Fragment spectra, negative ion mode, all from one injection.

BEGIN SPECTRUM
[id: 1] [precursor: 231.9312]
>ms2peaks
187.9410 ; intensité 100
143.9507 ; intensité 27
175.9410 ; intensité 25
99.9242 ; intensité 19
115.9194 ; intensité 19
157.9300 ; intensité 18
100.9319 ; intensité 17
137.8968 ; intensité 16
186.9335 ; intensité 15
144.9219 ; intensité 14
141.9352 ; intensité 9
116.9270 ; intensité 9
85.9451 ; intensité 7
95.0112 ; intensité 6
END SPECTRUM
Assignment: Likely inorganic or metal-containing ion. (p = 0.80). Retention time: 130 s. CE 21.5.

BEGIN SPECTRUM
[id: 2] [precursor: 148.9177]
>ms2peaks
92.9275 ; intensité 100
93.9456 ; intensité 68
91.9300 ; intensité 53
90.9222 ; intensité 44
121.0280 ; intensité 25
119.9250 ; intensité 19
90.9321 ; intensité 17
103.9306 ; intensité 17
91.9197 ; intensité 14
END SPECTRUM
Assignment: Likely inorganic or metal-containing ion. (p = 0.80). Retention time: 130 s. CE 21.5.

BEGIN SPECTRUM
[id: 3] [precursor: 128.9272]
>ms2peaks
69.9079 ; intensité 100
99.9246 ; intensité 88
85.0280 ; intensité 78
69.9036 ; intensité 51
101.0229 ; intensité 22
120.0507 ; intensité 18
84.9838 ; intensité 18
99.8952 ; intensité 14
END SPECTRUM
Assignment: Likely inorganic or metal-containing ion. (p = 0.80) The spectrum may be mixed. Retention time: 130 s. CE 21.5.

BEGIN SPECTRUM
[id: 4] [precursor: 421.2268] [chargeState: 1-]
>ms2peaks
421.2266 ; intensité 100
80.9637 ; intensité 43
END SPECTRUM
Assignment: [M-H]- of C20H38O7S; best candidate, uncertain: Docusate, CCCCC(CC)COC(=O)CC(C(=O)OCC(CC)CCCC)S(=O)(=O)O. Retention time: 129 s. CE 21.5.

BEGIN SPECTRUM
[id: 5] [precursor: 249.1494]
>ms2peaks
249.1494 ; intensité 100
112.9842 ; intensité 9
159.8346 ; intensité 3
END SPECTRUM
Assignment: Best ion formula, uncertain: C15H21O3-. Another ion of the same compound would help confirm this. Retention time: 132 s. CE 21.5.

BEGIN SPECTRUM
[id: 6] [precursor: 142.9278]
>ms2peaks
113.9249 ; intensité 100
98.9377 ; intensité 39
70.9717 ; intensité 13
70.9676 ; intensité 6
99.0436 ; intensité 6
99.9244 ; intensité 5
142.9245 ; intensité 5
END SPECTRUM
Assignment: Likely inorganic or metal-containing ion. (p = 0.80). Retention time: 131 s. CE 21.5.

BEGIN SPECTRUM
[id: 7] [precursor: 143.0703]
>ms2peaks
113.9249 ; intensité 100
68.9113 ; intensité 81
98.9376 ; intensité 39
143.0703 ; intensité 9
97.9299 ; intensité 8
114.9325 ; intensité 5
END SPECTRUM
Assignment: Likely inorganic or metal-containing ion. A better scan would help confirm this. (p = 0.78) The spectrum may be mixed. Retention time: 130 s. CE 21.5.

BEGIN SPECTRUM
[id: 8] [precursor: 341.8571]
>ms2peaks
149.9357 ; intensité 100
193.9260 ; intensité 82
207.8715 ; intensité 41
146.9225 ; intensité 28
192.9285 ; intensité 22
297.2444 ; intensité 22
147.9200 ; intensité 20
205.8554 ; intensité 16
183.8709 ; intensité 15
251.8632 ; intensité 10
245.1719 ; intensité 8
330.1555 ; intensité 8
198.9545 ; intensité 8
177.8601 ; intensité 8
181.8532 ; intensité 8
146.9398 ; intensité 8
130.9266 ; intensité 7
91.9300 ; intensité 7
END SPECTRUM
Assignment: Likely inorganic or metal-containing ion. (p = 0.80). Retention time: 130 s. CE 21.5.

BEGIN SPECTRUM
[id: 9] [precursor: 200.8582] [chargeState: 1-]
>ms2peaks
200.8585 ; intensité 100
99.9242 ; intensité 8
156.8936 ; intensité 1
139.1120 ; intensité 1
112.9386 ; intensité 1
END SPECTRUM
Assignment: Likely inorganic or metal-containing ion. A better scan would help confirm this. (p = 0.78). Retention time: 131 s. CE 21.5.

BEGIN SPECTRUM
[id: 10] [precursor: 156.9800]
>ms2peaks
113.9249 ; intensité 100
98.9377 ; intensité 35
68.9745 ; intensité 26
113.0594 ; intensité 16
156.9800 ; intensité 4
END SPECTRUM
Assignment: Likely inorganic or metal-containing ion. (p = 0.80). Retention time: 131 s. CE 21.5.

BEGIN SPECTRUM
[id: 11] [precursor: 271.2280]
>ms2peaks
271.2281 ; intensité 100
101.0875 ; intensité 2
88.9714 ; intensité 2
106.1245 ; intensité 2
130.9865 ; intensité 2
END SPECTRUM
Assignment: Best ion formula, uncertain: C16H31O3-. Retention time: 132 s. CE 21.5.

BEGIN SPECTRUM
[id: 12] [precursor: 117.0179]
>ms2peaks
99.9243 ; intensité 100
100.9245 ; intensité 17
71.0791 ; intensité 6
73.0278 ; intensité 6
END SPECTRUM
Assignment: Likely inorganic or metal-containing ion. (p = 0.80) The spectrum may be mixed. Retention time: 132 s. CE 21.5.

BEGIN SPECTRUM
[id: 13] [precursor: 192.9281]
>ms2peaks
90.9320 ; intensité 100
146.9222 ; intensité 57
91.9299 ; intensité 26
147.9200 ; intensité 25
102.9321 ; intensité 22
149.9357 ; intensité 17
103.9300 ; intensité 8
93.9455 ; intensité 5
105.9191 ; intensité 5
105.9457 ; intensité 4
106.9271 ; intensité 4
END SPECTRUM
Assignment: Likely inorganic or metal-containing ion. (p = 0.80). Retention time: 131 s. CE 21.5.

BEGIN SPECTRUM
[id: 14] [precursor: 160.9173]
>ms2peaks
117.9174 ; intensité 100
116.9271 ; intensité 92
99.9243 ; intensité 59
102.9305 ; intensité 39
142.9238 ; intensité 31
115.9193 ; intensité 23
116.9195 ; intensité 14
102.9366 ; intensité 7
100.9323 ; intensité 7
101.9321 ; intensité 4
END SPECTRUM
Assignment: Likely inorganic or metal-containing ion. (p = 0.80) The spectrum may be mixed. Retention time: 132 s. CE 21.5.

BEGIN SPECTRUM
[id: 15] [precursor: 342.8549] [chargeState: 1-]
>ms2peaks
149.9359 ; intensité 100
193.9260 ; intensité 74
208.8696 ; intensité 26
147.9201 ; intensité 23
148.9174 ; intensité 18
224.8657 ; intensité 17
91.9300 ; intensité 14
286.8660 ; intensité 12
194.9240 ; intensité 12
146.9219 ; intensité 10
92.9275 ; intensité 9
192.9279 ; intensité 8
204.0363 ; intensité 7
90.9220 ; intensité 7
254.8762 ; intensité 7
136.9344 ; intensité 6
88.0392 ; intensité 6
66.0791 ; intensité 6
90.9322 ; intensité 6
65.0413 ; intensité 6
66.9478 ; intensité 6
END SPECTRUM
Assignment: Likely inorganic or metal-containing ion. (p = 0.80). Retention time: 129 s. CE 21.5.

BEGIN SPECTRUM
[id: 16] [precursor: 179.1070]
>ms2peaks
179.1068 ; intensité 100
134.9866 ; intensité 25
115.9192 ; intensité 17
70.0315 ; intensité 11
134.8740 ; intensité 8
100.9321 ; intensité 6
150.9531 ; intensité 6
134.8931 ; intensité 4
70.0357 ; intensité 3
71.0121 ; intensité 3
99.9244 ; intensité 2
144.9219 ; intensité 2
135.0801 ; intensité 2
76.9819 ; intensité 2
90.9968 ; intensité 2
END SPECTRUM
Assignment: Likely inorganic or metal-containing ion. (p = 0.80). Retention time: 128 s. CE 21.5.

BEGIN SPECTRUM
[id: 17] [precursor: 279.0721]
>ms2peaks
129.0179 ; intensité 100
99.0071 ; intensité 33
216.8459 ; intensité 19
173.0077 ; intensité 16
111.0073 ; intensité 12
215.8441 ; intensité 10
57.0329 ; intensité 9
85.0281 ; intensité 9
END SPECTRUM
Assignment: The ion is C10H15O9-. A better scan would help confirm this. Retention time: 129 s. CE 21.5.

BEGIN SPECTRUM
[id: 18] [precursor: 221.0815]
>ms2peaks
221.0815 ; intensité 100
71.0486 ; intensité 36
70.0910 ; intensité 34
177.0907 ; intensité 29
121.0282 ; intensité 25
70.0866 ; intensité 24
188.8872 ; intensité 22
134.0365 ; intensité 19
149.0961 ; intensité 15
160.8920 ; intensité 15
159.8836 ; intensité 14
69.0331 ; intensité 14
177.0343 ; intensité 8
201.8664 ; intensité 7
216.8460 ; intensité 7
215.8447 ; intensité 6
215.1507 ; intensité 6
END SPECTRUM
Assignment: [M-H]- of C12H14O4; best candidate, uncertain: Monobutyl phthalate, CCCCOC(=O)c1ccccc1C(=O)O. Retention time: 130 s. CE 21.5.

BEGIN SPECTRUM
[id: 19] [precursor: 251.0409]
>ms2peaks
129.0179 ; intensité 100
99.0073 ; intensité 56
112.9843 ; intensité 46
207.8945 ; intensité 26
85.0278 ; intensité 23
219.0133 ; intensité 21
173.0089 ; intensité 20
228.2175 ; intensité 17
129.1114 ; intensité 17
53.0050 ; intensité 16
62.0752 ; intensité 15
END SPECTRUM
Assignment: The ion is C8H11O9-. Retention time: 129 s. CE 21.5.

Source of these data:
Source: Solanum lycopersicum
MS platform: Thermo Q Exactive Plus Orbitrap
Strain: Moneymaker
Method: C30 reversed phase, negative mode
Treatment: control (no waterlogging)
Extract: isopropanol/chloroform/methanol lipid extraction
Material: roots
Run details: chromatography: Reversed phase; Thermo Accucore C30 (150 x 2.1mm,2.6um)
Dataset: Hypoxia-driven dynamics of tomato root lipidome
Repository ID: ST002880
